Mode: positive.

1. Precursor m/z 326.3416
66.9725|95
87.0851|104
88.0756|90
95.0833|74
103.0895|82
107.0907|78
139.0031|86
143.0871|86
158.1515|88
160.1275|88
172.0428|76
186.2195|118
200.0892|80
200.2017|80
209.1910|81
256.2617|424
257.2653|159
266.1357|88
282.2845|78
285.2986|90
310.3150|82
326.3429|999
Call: Best ion formula, uncertain: C21H44NO+. Eluted at 581 s.

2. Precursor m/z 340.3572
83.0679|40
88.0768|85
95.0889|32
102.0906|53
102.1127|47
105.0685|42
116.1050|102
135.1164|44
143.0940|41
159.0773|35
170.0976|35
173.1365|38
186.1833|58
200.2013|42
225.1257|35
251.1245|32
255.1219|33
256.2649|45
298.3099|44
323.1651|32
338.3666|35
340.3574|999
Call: Best ion formula, uncertain: C22H46NO+. Eluted at 651 s.

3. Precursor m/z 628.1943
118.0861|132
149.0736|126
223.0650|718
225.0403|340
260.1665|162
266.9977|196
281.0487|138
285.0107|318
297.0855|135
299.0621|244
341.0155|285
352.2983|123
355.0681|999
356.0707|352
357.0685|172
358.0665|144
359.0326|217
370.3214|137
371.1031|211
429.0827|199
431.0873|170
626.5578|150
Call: By mass alone: 118.0861 C5H12NO2+. Eluted at 579 s.

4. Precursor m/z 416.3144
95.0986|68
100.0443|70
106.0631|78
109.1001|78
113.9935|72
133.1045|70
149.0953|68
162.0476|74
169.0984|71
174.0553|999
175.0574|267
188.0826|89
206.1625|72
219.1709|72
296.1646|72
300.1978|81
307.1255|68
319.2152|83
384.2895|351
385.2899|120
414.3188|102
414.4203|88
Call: Best ion formula, uncertain: C26H42NO3+. A better scan would help confirm this. (p = 0.78). Eluted at 629 s.
Peak assignments: 384.2895 C25H38NO2+ loss of CH4O; 174.0553 C10H8NO2+; 149.0953 C10H13O+; 109.1001 C8H13+

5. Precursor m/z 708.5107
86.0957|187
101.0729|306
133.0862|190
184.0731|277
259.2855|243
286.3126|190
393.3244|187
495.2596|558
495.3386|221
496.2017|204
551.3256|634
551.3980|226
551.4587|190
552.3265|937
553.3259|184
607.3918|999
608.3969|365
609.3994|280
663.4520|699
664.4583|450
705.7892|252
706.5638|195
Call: Precursor loses C2H7N to 663.4520. By mass alone: 133.0862 C6H13O3+, 86.0957 C5H12N+. Possible markers: 133.0862 (polyethylene glycol unit). Eluted at 656 s.

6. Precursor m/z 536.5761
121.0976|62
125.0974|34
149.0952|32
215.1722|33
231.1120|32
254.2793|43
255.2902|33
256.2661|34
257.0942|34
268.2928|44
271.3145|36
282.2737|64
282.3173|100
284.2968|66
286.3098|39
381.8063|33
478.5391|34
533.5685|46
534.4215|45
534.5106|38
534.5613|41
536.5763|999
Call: Best ion formula, uncertain: C36H74NO+. A better scan would help confirm this. Eluted at 644 s.

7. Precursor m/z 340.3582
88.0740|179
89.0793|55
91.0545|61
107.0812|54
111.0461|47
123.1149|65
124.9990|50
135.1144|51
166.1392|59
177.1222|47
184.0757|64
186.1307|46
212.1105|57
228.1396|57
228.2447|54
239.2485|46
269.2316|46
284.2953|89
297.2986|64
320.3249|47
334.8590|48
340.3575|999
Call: Precursor loses C4H8 to 284.2953. By mass alone: 107.0812 C3H11N2O2+, 91.0545 C7H7+. Possible markers: 91.0545 (benzyl or tropylium). Eluted at 615 s.

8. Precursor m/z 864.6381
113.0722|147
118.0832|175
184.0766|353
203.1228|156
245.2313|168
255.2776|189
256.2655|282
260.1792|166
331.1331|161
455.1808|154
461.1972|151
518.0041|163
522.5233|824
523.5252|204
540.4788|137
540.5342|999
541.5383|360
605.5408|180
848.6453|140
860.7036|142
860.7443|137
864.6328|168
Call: Precursor loses C12H20O10 to 540.5342. Eluted at 662 s.

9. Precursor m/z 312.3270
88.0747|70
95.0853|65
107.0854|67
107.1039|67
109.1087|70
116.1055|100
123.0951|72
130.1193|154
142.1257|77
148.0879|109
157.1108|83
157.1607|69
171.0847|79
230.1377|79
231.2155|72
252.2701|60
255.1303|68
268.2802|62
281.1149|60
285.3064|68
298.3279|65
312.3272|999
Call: Best ion formula, uncertain: C20H42NO+. A better scan would help confirm this. Eluted at 580 s.

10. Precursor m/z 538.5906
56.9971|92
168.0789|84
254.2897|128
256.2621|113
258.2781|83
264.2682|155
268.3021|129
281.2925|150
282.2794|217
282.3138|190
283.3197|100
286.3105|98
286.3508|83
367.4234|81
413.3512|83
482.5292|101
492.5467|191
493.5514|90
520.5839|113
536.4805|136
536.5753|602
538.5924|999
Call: Best ion formula, uncertain: C36H76NO+. A better scan would help confirm this. Eluted at 680 s.

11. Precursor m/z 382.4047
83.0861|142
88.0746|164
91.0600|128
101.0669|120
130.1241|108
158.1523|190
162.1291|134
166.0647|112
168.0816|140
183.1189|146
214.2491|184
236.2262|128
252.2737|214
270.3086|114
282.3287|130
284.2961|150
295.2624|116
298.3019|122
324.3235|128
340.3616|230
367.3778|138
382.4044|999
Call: Best ion formula, uncertain: C25H52NO+. A better scan would help confirm this. Some main peaks are unassigned, so the spectrum may be mixed. Eluted at 653 s.

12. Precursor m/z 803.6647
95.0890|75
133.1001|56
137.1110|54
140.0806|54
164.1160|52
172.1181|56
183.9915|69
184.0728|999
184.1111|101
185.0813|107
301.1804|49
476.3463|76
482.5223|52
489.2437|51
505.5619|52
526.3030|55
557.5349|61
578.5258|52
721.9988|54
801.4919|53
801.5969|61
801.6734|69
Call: Best ion formula, uncertain: C45H92N2O7P+. Eluted at 666 s.
Peak assignments: 578.5258 C33H73NO4P+; 301.1804 C19H25O3+; 185.0813 C9H13O4+; 184.1111 C13H14N+; 184.0728 C5H15NO4P+; 133.1001 C10H13+

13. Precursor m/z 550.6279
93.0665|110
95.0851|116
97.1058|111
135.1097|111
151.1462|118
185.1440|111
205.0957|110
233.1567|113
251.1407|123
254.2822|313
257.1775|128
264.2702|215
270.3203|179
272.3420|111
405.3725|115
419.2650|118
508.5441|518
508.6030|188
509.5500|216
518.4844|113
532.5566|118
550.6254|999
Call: Best ion formula, uncertain: C38H80N+. Some main peaks are unassigned, so the spectrum may be mixed. Eluted at 601 s.

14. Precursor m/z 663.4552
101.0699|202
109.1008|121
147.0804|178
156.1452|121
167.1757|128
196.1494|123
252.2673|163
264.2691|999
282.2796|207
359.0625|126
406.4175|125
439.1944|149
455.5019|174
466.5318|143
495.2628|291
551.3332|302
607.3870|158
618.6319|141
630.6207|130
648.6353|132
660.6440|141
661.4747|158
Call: The ion is C42H64O4P+. A better scan would help confirm this. Some main peaks are unassigned, so the spectrum may be mixed. Eluted at 653 s.

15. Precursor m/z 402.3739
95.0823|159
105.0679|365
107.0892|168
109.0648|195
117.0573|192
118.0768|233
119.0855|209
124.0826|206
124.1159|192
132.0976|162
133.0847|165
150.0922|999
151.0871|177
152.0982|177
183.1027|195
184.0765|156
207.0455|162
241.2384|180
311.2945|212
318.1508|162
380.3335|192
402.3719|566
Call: Best ion formula, uncertain: C27H48NO+. Some main peaks are unassigned, so the spectrum may be mixed. Eluted at 658 s.

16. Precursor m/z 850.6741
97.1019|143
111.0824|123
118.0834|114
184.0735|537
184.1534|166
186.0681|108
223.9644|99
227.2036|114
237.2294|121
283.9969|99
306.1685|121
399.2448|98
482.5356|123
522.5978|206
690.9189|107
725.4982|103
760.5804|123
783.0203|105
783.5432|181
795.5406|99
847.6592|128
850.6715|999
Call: Best ion formula, uncertain: C50H93NO7P+. A better scan would help confirm this. Eluted at 676 s.

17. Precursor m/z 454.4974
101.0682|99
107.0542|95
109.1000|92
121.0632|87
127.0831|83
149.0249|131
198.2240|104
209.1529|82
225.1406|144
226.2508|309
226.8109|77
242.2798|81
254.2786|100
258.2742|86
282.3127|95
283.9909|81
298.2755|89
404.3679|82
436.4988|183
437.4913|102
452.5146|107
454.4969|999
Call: Best ion formula, uncertain: C30H64NO+. A better scan would help confirm this. Eluted at 574 s.

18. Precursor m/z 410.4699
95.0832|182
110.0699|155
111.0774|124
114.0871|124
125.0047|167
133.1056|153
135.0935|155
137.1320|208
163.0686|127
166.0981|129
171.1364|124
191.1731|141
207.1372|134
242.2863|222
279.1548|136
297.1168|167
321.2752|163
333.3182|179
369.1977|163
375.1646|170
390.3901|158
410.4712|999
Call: Best ion formula, uncertain: C28H60N+. A better scan would help confirm this. Some main peaks are unassigned, so the spectrum may be mixed. Eluted at 676 s.

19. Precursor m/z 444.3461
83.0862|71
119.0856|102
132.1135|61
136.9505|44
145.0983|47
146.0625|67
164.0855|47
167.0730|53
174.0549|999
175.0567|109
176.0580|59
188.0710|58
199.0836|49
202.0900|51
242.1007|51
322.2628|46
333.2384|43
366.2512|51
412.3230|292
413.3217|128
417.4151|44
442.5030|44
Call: Best ion formula, uncertain: C28H46NO3+. (p = 0.67). Eluted at 686 s.
Peak assignments: 412.3230 C27H42NO2+ loss of CH4O; 188.0710 C11H10NO2+; 174.0549 C10H8NO2+; 119.0856 C9H11+; 83.0862 C6H11+

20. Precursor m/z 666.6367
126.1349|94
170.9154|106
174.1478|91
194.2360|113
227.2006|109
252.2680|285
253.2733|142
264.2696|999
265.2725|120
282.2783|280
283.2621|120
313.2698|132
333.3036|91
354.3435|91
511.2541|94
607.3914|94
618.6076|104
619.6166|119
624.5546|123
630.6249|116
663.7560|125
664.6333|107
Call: Probably Cer 42:1;O3, C42H83NO4, as [M+H]+. (p = 0.75). Eluted at 666 s.
Peak assignments: 283.2621 C18H35O2+; 282.2783 C18H36NO+; 264.2696 C18H34N+; 252.2680 C17H34N+; 227.2006 C14H27O2+; 174.1478 C9H20NO2+

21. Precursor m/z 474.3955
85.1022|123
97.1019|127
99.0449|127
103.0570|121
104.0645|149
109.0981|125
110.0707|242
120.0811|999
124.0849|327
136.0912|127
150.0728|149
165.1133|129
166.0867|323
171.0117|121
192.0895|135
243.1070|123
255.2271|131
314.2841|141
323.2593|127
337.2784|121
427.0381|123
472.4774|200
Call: Best ion formula, uncertain: C30H52NO3+. Eluted at 635 s.

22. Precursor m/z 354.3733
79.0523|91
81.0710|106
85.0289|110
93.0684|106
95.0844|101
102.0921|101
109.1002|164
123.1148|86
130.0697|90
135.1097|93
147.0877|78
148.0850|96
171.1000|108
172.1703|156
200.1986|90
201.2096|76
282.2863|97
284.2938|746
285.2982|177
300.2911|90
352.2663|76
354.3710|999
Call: C23H48NO+; most likely C23H47NO as [M+H]+. No structure assigned. Eluted at 619 s.

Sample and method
Species named by the depositors: Pseudomonas aeruginosa group
Acquired on: maXis
Setting: pH 5
Health: cystic fibrosis
Material: sputum culture in artificial CF medium
Data set: WinCF pH Experiments
Repository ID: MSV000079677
